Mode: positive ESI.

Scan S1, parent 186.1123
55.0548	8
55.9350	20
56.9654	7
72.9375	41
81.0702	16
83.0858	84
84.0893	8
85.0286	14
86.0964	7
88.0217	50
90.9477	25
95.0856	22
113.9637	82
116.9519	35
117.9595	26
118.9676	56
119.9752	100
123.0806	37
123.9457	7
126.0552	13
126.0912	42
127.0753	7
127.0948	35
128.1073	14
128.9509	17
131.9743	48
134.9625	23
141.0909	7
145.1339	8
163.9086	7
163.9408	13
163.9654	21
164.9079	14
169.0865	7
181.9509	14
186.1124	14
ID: Ion formula C9H16NO3+; adduct and structure open. A better scan would help confirm this. Much of the strong signal is not assigned to this ion. Observed at 533 s.

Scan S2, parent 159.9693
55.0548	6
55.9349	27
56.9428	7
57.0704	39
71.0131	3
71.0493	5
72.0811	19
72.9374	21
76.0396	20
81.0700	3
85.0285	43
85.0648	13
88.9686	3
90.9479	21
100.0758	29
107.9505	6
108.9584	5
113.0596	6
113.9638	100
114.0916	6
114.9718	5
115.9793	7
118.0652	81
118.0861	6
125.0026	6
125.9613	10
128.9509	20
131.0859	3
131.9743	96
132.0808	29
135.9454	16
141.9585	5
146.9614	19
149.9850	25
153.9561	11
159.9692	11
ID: Reads as iron adduct ion (FeC3H6NO3+). Confidence 0.97. Observed at 535 s.

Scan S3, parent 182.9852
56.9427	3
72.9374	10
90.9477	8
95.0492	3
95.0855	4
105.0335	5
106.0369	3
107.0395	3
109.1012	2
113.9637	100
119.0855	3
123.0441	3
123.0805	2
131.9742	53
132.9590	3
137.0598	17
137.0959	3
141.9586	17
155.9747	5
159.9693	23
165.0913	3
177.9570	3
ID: Reads as iron adduct ion (FeC5H7N2O2+). A better scan would help confirm this. Confidence 0.89. Observed at 535 s.

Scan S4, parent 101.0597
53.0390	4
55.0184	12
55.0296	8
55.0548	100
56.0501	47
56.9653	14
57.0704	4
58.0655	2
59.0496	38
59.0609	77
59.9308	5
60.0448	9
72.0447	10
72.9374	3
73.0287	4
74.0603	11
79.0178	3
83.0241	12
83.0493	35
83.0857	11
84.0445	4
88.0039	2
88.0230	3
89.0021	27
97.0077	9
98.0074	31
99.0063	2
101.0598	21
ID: C5H9O2+; most likely C5H8O2 as [M+H]+. No structure assigned. Observed at 536 s.

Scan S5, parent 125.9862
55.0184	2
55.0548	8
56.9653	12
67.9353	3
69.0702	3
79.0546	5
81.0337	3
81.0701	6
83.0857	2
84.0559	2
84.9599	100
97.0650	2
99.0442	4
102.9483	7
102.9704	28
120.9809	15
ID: Reads as calcium adduct ion (CaC3H4NO2+). Confidence 0.65. Observed at 536 s.

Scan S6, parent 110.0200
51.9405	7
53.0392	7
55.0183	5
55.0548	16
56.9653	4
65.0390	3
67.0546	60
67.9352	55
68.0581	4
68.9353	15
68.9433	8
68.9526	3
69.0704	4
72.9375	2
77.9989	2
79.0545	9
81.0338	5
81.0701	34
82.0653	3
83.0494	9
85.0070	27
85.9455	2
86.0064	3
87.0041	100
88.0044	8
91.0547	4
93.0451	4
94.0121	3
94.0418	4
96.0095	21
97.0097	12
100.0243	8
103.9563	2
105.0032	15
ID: Formula: undetermined. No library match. Observed at 537 s.

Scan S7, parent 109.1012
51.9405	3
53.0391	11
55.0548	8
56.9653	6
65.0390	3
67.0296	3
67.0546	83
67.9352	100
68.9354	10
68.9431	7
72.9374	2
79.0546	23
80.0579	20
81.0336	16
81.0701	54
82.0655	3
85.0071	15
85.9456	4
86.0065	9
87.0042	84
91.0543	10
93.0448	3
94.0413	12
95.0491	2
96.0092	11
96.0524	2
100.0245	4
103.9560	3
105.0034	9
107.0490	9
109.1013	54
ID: Ion formula C8H13+; adduct and structure open. Possibly formed in the source. Observed at 540 s.

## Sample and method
Source: Homo sapiens
Mass spectrometer: Q Exactive
Preparation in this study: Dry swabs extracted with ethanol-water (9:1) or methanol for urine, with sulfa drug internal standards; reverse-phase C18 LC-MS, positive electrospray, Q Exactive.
Extract: methanol
Clinical group: healthy
Method: C18 positive ESI, Q Exactive
Material: urine
Dataset: Amerindians UrbanizationGradient
Tags: feces, urine, skin, urban
MassIVE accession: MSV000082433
